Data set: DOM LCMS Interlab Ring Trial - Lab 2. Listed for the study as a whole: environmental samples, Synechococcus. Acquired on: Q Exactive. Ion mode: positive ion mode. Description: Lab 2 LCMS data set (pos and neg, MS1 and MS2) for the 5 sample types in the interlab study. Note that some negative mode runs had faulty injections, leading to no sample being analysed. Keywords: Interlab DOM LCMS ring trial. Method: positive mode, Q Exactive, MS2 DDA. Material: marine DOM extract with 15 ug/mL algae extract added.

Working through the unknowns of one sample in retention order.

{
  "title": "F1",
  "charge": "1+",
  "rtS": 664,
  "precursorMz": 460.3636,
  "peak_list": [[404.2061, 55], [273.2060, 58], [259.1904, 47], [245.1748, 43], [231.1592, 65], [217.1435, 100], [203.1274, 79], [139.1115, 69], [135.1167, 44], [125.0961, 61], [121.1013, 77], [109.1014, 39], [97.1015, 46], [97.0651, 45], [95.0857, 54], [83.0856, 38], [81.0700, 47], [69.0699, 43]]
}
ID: C25H50NO6+; most likely C25H46O6 as [M+NH4]+. No structure assigned.
Assigned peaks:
273.2060 C15H29O4+
259.1904 C14H27O4+
245.1748 C13H25O4+
231.1592 C12H23O4+
217.1435 C11H21O4+
203.1274 C10H19O4+
139.1115 C9H15O+
135.1167 C10H15+
125.0961 C8H13O+
109.1014 C8H13+
97.1015 C7H13+
97.0651 C6H9O+
95.0857 C7H11+
83.0856 C6H11+
81.0700 C6H9+
69.0699 C5H9+

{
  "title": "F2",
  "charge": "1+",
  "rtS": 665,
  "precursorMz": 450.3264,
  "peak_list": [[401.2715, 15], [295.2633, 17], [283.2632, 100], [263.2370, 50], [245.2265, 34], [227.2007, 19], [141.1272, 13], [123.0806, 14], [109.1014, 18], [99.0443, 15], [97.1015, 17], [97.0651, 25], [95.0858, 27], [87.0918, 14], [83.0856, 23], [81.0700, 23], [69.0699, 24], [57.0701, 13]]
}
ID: Low-mass fragments fit 109.1014 C8H13+, 99.0443 C5H7O2+, 97.1015 C7H13+, 97.0651 C6H9O+, 95.0858 C7H11+, 87.0918 C4H11N2+, 83.0856 C6H11+, 81.0700 C6H9+, 69.0699 C5H9+, 57.0701 C4H9+. No formula scored well. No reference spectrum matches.

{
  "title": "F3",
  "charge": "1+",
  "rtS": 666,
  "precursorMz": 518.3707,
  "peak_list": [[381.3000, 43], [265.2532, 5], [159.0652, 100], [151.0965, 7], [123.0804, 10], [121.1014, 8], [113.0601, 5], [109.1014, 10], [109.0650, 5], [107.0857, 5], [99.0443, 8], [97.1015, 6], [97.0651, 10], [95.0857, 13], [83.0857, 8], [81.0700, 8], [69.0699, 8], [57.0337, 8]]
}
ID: Tentatively 2,3-diacetyloxypropyl 9-acetyloxyoctadecanoate, CCCCCCCCCC(CCCCCCCC(=O)OCC(COC(C)=O)OC(C)=O)OC(C)=O or a related isomer (C27H48O8, [M+NH4]+).
Assigned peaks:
381.3000 C23H41O4+
265.2532 C18H33O+
159.0652 C7H11O4+
151.0965 C6H15O4+
113.0601 C6H9O2+
109.1014 C8H13+
109.0650 C7H9O+
107.0857 C8H11+
99.0443 C5H7O2+
97.1015 C7H13+
97.0651 C6H9O+
95.0857 C7H11+
83.0857 C6H11+
81.0700 C6H9+
69.0699 C5H9+
57.0337 C3H5O+
Possible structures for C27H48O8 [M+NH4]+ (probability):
30% 2,3-diacetyloxypropyl 12-acetyloxyoctadecanoate, CCCCCCC(CCCCCCCCCCC(=O)OCC(COC(C)=O)OC(C)=O)OC(C)=O
7% 1,3-diacetyloxypropan-2-yl 12-acetyloxyoctadecanoate, CCCCCCC(CCCCCCCCCCC(=O)OC(COC(C)=O)COC(C)=O)OC(C)=O
6% CCCCCCCC(CCCCCCCCCC(=O)OCC(COC(C)=O)OC(C)=O)OC(C)=O
4% 2,3-diacetyloxypropyl 9-acetyloxyoctadecanoate, CCCCCCCCCC(CCCCCCCC(=O)OCC(COC(C)=O)OC(C)=O)OC(C)=O
3% 1,3-diacetyloxypropan-2-yl 10-acetyloxyoctadecanoate, CCCCCCCCC(CCCCCCCCC(=O)OC(COC(C)=O)COC(C)=O)OC(C)=O
50% something else

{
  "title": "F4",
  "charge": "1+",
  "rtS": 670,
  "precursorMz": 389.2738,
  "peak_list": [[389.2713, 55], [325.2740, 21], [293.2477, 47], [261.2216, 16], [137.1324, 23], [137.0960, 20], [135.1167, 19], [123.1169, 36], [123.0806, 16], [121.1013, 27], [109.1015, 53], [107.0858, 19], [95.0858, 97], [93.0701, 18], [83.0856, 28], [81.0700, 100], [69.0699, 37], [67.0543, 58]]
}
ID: Low-mass fragments fit 137.1324 C10H17+, 135.1167 C10H15+, 123.1169 C9H15+, 109.1015 C8H13+, 107.0858 C8H11+, 95.0858 C7H11+, 93.0701 C7H9+, 83.0856 C6H11+, 81.0700 C6H9+, 69.0699 C5H9+, 67.0543 C5H7+. Tentative formulas, best first: C21H41O4S+, score 0.14. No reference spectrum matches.

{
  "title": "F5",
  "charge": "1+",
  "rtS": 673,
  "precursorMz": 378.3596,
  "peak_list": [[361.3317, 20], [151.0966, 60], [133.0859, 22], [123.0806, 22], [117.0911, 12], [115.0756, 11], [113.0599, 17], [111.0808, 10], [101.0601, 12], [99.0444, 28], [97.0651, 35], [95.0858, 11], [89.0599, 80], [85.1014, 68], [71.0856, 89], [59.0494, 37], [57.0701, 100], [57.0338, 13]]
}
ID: Tentatively 2-[2-(2-pentadecoxyethoxy)ethoxy]ethanol, CCCCCCCCCCCCCCCOCCOCCOCCO or a related isomer (C21H44O4, [M+NH4]+). Class: Organooxygen compounds.
Assigned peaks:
361.3317 C21H45O4+ (NH3 lost)
151.0966 C6H15O4+
117.0911 C6H13O2+
115.0756 C6H11O2+
113.0599 C6H9O2+
111.0808 C7H11O+
101.0601 C5H9O2+
99.0444 C5H7O2+
97.0651 C6H9O+
95.0858 C7H11+
85.1014 C6H13+
71.0856 C5H11+
59.0494 C3H7O+
57.0701 C4H9+
57.0338 C3H5O+
Possible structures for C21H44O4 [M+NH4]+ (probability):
29% 2-[2-(2-pentadecoxyethoxy)ethoxy]ethanol, CCCCCCCCCCCCCCCOCCOCCOCCO
71% something else

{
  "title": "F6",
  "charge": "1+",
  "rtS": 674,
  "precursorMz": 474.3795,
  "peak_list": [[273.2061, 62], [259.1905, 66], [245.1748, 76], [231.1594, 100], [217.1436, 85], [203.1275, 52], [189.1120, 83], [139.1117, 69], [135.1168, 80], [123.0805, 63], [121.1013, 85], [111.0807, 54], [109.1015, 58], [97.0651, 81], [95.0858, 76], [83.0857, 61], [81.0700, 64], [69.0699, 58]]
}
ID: C26H52NO6+; most likely C26H48O6 as [M+NH4]+. No structure assigned.
Assigned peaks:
273.2061 C15H29O4+
259.1905 C14H27O4+
245.1748 C13H25O4+
231.1594 C12H23O4+
217.1436 C11H21O4+
203.1275 C10H19O4+
189.1120 C9H17O4+
139.1117 C9H15O+
135.1168 C10H15+
111.0807 C7H11O+
109.1015 C8H13+
97.0651 C6H9O+
95.0858 C7H11+
83.0857 C6H11+
81.0700 C6H9+
69.0699 C5H9+

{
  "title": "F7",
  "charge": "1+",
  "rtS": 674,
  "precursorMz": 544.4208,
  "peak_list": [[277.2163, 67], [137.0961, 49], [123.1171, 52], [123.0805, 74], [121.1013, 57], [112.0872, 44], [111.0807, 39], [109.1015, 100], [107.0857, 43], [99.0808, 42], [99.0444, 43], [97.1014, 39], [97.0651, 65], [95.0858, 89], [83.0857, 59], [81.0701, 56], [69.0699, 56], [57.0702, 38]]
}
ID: Best ion formula, uncertain: C30H58NO7+. A better scan would help confirm this.
Assigned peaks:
277.2163 C18H29O2+
137.0961 C9H13O+
123.1171 C9H15+
111.0807 C7H11O+
109.1015 C8H13+
107.0857 C8H11+
99.0808 C6H11O+
99.0444 C5H7O2+
97.1014 C7H13+
97.0651 C6H9O+
95.0858 C7H11+
83.0857 C6H11+
81.0701 C6H9+
69.0699 C5H9+
57.0702 C4H9+

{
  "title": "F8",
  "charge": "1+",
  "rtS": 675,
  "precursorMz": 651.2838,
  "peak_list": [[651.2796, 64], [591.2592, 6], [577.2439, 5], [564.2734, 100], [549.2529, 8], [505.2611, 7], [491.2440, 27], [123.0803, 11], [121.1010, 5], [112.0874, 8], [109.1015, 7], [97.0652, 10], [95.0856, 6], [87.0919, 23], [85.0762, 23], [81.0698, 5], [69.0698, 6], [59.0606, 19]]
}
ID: Low-mass fragments fit 109.1015 C8H13+, 97.0652 C6H9O+, 95.0856 C7H11+, 87.0919 C4H11N2+, 85.0762 C4H9N2+, 81.0698 C6H9+, 69.0698 C5H9+, 59.0606 C2H7N2+. Tentative formulas, best first: C25H43N6O14+, score 0.32. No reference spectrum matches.

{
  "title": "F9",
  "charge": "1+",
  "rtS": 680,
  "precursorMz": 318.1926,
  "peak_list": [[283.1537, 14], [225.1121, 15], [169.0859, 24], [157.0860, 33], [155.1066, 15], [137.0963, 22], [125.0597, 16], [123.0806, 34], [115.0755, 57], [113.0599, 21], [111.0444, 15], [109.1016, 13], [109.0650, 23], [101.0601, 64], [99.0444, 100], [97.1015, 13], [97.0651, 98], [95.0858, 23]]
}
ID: C15H28NO6+; most likely C15H24O6 as [M+NH4]+. No structure assigned.
Assigned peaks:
283.1537 C15H23O5+ (H2O + NH3 lost)
225.1121 C12H17O4+ (C3H11NO2 lost)
169.0859 C9H13O3+
157.0860 C8H13O3+
155.1066 C9H15O2+
137.0963 C9H13O+
125.0597 C7H9O2+
115.0755 C6H11O2+
113.0599 C6H9O2+
111.0444 C6H7O2+
109.1016 C8H13+
109.0650 C7H9O+
101.0601 C5H9O2+
99.0444 C5H7O2+
97.1015 C7H13+
97.0651 C6H9O+
95.0858 C7H11+

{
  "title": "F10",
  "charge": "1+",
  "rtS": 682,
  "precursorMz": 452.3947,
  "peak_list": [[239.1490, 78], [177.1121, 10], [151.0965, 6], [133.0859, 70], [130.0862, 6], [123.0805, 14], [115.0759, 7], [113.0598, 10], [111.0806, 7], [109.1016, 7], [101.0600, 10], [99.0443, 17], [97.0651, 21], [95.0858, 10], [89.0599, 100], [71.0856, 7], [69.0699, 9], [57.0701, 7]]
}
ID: C24H54NO6+; most likely C24H50O6 as [M+NH4]+. No structure assigned.
Assigned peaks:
239.1490 C10H23O6+
151.0965 C6H15O4+
115.0759 C6H11O2+
113.0598 C6H9O2+
111.0806 C7H11O+
109.1016 C8H13+
101.0600 C5H9O2+
99.0443 C5H7O2+
97.0651 C6H9O+
95.0858 C7H11+
71.0856 C5H11+
69.0699 C5H9+
57.0701 C4H9+
Possible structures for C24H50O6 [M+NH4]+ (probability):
30% CCCCCCCCCCCCCCOCCOCCOCCOCCOCCO
6% CCCCCCCCCCCCC(C)OCCOCCOCCOCCOCCO (in silico)
3% CCCCCCCCCCCC(CC)OCCOCCOCCOCCOCCO (in silico)
61% something else

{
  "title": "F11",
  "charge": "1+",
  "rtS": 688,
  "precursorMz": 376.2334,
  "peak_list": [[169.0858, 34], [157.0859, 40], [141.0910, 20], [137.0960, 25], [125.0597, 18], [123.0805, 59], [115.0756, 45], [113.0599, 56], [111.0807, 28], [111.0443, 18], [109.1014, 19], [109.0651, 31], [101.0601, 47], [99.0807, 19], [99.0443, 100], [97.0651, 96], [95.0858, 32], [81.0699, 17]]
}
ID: Best ion formula, uncertain: C18H34NO7+.
Assigned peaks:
169.0858 C9H13O3+
157.0859 C8H13O3+
141.0910 C8H13O2+
137.0960 C9H13O+
125.0597 C7H9O2+
115.0756 C6H11O2+
113.0599 C6H9O2+
111.0807 C7H11O+
111.0443 C6H7O2+
109.1014 C8H13+
109.0651 C7H9O+
101.0601 C5H9O2+
99.0807 C6H11O+
99.0443 C5H7O2+
97.0651 C6H9O+
95.0858 C7H11+
81.0699 C6H9+
Possible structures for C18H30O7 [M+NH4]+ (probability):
9% COC(=O)C=C(C)C(O)C1OCC(CC=CC(C)C(C)O)C(O)C1O
5% COC(=O)C=C(C)CC1OCC(O)(CC=CC(C)C(C)O)C(O)C1O
4% C=C(CC1OCC(CC2OC2C(C)C(C)O)C(O)C1O)C(C)C(=O)O
82% something else

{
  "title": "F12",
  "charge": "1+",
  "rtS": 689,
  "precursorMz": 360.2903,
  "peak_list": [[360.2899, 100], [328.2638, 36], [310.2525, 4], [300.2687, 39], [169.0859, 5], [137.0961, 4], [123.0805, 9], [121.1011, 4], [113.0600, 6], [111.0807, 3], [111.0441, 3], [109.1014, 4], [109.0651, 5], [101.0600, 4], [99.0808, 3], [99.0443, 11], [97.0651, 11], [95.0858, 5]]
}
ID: C23H38NO2+; most likely C23H37NO2 as [M+H]+. No structure assigned.
Assigned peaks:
360.2899 C23H38NO2+ precursor
328.2638 C22H34NO+ (CH4O lost)
310.2525 C22H32N+ (CH6O2 lost)
300.2687 C21H34N+ (C2H4O2 lost)
137.0961 C9H13O+
113.0600 C6H9O2+
111.0807 C7H11O+
111.0441 C6H7O2+
109.1014 C8H13+
109.0651 C7H9O+
101.0600 C5H9O2+
99.0808 C6H11O+
99.0443 C5H7O2+
97.0651 C6H9O+
95.0858 C7H11+

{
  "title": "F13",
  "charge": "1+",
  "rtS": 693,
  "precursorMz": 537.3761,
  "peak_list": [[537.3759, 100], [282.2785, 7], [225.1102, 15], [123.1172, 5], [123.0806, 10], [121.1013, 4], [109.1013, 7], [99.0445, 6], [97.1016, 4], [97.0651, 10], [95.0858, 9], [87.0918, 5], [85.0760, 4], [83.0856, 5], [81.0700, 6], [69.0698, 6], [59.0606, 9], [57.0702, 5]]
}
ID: Best ion formula, uncertain: C29H54NaO7+.
Assigned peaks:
537.3759 C29H54NaO7+ precursor
225.1102 C10H18NaO4+
123.1172 C9H15+
109.1013 C8H13+
99.0445 C5H7O2+
97.1016 C7H13+
97.0651 C6H9O+
95.0858 C7H11+
83.0856 C6H11+
81.0700 C6H9+
69.0698 C5H9+
57.0702 C4H9+

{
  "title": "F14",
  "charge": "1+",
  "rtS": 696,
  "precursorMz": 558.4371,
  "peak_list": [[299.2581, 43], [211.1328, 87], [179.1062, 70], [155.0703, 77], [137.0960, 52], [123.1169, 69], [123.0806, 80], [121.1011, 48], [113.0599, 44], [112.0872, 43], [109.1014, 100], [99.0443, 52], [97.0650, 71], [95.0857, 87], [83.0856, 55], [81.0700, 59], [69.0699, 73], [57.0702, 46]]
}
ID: Best ion formula, uncertain: C31H60NO7+. A better scan would help confirm this.
Assigned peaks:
299.2581 C18H35O3+
211.1328 C12H19O3+
179.1062 C11H15O2+
155.0703 C8H11O3+
137.0960 C9H13O+
123.1169 C9H15+
113.0599 C6H9O2+
109.1014 C8H13+
99.0443 C5H7O2+
97.0650 C6H9O+
95.0857 C7H11+
83.0856 C6H11+
81.0700 C6H9+
69.0699 C5H9+
57.0702 C4H9+

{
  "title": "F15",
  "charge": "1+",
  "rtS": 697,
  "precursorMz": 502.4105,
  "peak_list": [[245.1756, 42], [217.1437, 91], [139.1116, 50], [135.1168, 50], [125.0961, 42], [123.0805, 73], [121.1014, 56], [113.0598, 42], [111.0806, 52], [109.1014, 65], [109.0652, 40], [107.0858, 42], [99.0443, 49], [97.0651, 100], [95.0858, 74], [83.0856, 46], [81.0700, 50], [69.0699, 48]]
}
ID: Best ion formula, uncertain: C28H56NO6+.
Assigned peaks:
245.1756 C13H25O4+
217.1437 C11H21O4+
139.1116 C9H15O+
135.1168 C10H15+
125.0961 C8H13O+
113.0598 C6H9O2+
111.0806 C7H11O+
109.1014 C8H13+
109.0652 C7H9O+
107.0858 C8H11+
99.0443 C5H7O2+
97.0651 C6H9O+
95.0858 C7H11+
83.0856 C6H11+
81.0700 C6H9+
69.0699 C5H9+

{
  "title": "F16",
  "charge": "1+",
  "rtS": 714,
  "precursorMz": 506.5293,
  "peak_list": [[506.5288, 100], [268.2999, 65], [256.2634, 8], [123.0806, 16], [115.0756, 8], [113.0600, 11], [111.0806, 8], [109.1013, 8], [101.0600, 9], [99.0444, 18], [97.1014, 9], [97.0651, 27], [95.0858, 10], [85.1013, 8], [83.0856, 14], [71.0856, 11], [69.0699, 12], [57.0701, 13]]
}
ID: Best ion formula, uncertain: C34H68NO+.
Assigned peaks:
506.5288 C34H68NO+ precursor
268.2999 C18H38N+
256.2634 C16H34NO+
111.0806 C7H11O+
109.1013 C8H13+
97.1014 C7H13+
97.0651 C6H9O+
95.0858 C7H11+
85.1013 C6H13+
83.0856 C6H11+
71.0856 C5H11+
69.0699 C5H9+
57.0701 C4H9+
Possible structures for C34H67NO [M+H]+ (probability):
46% N-[(Z)-octadec-9-enyl]hexadecanamide, CCCCCCCCC=CCCCCCCCCNC(=O)CCCCCCCCCCCCCCC
54% something else

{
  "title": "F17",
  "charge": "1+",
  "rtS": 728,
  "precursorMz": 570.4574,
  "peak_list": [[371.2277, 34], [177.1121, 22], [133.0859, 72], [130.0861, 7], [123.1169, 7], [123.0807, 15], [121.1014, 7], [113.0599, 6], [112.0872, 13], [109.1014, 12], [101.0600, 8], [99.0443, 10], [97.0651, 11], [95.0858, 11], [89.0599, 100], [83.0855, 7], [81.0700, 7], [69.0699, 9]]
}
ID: Best ion formula, uncertain: C29H64NO9+. The call may need more than this one scan.
Assigned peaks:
371.2277 C16H35O9+
177.1121 C8H17O4+
133.0859 C6H13O3+
123.1169 C9H15+
113.0599 C6H9O2+
109.1014 C8H13+
101.0600 C5H9O2+
99.0443 C5H7O2+
97.0651 C6H9O+
95.0858 C7H11+
89.0599 C4H9O2+
83.0855 C6H11+
81.0700 C6H9+
69.0699 C5H9+
Possible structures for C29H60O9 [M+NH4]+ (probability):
15% CCCCCCCCCCCCCOCCOCCOCCOCCOCCOCCOCCOCCO
85% something else

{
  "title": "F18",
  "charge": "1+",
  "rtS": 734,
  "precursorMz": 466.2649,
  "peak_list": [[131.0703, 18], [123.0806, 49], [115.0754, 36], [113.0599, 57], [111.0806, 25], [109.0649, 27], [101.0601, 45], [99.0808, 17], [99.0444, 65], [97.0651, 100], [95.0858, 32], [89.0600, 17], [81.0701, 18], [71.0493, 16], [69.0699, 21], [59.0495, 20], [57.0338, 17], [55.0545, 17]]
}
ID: C21H40NO10+; most likely C21H36O10 as [M+NH4]+. No structure assigned.
Assigned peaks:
131.0703 C6H11O3+
115.0754 C6H11O2+
113.0599 C6H9O2+
111.0806 C7H11O+
109.0649 C7H9O+
101.0601 C5H9O2+
99.0808 C6H11O+
99.0444 C5H7O2+
97.0651 C6H9O+
95.0858 C7H11+
89.0600 C4H9O2+
81.0701 C6H9+
71.0493 C4H7O+
69.0699 C5H9+
59.0495 C3H7O+
57.0338 C3H5O+
55.0545 C4H7+

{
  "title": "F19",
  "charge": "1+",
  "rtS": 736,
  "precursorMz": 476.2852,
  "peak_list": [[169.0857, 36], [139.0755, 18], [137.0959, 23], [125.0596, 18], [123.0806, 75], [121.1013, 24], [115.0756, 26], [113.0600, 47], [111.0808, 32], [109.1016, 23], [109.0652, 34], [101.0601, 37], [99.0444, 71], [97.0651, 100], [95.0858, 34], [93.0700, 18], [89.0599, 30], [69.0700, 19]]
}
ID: Best ion formula, uncertain: C23H42NO9+.
Assigned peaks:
169.0857 C9H13O3+
139.0755 C8H11O2+
137.0959 C9H13O+
125.0596 C7H9O2+
115.0756 C6H11O2+
113.0600 C6H9O2+
111.0808 C7H11O+
109.1016 C8H13+
109.0652 C7H9O+
101.0601 C5H9O2+
99.0444 C5H7O2+
97.0651 C6H9O+
95.0858 C7H11+
93.0700 C7H9+
89.0599 C4H9O2+
69.0700 C5H9+

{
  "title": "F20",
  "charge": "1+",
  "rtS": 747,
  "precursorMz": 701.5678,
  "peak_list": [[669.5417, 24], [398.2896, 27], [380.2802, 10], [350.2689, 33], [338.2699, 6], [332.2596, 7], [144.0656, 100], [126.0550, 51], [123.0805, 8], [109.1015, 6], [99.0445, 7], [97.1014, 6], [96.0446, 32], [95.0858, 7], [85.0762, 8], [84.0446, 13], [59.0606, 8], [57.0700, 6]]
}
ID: Best ion formula, uncertain: C39H77N2O8+.
Assigned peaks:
669.5417 C38H73N2O7+ (CH4O lost)
398.2896 C22H40NO5+
380.2802 C22H38NO4+
350.2689 C21H36NO3+
338.2699 C20H36NO3+
332.2596 C21H34NO2+
144.0656 C6H10NO3+
126.0550 C6H8NO2+
109.1015 C8H13+
99.0445 C5H7O2+
97.1014 C7H13+
96.0446 C5H6NO+
95.0858 C7H11+
85.0762 C4H9N2+
84.0446 C4H6NO+
59.0606 C2H7N2+
57.0700 C4H9+

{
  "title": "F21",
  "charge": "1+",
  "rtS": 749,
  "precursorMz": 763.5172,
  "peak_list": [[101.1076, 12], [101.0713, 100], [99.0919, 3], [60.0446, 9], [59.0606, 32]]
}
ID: Low-mass fragments fit 101.1076 C5H13N2+, 101.0713 C4H9N2O+, 60.0446 C2H6NO+, 59.0606 C2H7N2+. No formula scored well. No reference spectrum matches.

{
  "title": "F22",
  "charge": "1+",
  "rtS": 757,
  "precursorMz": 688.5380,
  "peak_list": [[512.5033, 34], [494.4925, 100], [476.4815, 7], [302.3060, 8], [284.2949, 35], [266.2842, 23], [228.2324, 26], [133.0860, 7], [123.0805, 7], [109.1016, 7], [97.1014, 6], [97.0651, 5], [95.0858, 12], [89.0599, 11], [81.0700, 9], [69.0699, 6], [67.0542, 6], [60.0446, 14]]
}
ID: [M+H]+ of C38H73NO9; probably alpha-glucuronyl ceramide, CCCCCCCCCCCCCCCC(O)C(COC1OC(C(=O)O)C(O)C(O)C1O)NC(=O)CCCCCCCCCCCCC or a near isomer. Class: Sphingolipids.
Assigned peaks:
512.5033 C32H66NO3+
494.4925 C32H64NO2+
476.4815 C32H62NO+
302.3060 C18H40NO2+
284.2949 C18H38NO+
266.2842 C18H36N+
228.2324 C14H30NO+
109.1016 C8H13+
97.1014 C7H13+
97.0651 C6H9O+
95.0858 C7H11+
81.0700 C6H9+
69.0699 C5H9+
67.0542 C5H7+
60.0446 C2H6NO+
Possible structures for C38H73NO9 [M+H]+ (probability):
73% alpha-glucuronyl ceramide, CCCCCCCCCCCCCCCC(O)C(COC1OC(C(=O)O)C(O)C(O)C1O)NC(=O)CCCCCCCCCCCCC
27% something else

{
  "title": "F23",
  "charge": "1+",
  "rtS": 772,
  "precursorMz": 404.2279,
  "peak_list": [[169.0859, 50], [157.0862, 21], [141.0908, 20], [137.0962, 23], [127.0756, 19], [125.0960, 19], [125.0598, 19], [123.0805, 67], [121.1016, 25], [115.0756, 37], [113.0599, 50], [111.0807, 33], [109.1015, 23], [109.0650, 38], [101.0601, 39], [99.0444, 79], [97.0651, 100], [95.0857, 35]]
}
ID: C19H34NO8+; most likely C19H30O8 as [M+NH4]+. No structure assigned.
Assigned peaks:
169.0859 C9H13O3+
157.0862 C8H13O3+
141.0908 C8H13O2+
137.0962 C9H13O+
127.0756 C7H11O2+
125.0960 C8H13O+
125.0598 C7H9O2+
115.0756 C6H11O2+
113.0599 C6H9O2+
111.0807 C7H11O+
109.1015 C8H13+
109.0650 C7H9O+
101.0601 C5H9O2+
99.0444 C5H7O2+
97.0651 C6H9O+
95.0857 C7H11+

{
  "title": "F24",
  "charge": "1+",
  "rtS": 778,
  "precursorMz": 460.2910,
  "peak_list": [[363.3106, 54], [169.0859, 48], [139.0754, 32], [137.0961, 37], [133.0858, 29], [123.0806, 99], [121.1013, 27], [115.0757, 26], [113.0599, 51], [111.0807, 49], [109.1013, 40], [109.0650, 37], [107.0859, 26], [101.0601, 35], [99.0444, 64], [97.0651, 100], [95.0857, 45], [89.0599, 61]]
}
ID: C23H42NO8+; most likely C23H38O8 as [M+NH4]+. No structure assigned.
Assigned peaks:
169.0859 C9H13O3+
139.0754 C8H11O2+
137.0961 C9H13O+
133.0858 C6H13O3+
115.0757 C6H11O2+
113.0599 C6H9O2+
111.0807 C7H11O+
109.1013 C8H13+
109.0650 C7H9O+
107.0859 C8H11+
101.0601 C5H9O2+
99.0444 C5H7O2+
97.0651 C6H9O+
95.0857 C7H11+
89.0599 C4H9O2+

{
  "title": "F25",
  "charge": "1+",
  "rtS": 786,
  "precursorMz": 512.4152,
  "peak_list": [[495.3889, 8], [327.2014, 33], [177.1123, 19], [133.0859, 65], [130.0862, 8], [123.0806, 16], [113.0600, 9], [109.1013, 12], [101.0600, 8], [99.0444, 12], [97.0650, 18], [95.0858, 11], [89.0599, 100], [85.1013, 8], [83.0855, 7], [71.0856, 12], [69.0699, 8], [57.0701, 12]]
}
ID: C26H58NO8+; most likely C26H54O8 as [M+NH4]+. No structure assigned. Class: Organooxygen compounds.
Assigned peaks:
495.3889 C26H55O8+ (NH3 lost)
327.2014 C14H31O8+
177.1123 C8H17O4+
133.0859 C6H13O3+
113.0600 C6H9O2+
109.1013 C8H13+
101.0600 C5H9O2+
99.0444 C5H7O2+
97.0650 C6H9O+
95.0858 C7H11+
89.0599 C4H9O2+
85.1013 C6H13+
83.0855 C6H11+
71.0856 C5H11+
69.0699 C5H9+
57.0701 C4H9+
Possible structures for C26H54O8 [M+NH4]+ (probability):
38% Dodecylheptaglycol, CCCCCCCCCCCCOCCOCCOCCOCCOCCOCCOCCO
4% CCCCCCCCCCCCC(O)COCCOCCOCCOCCOCCOCCO
4% CCCCCCCC(CCCC)OCCOCCOCCOCCOCCOCCOCCO
54% something else
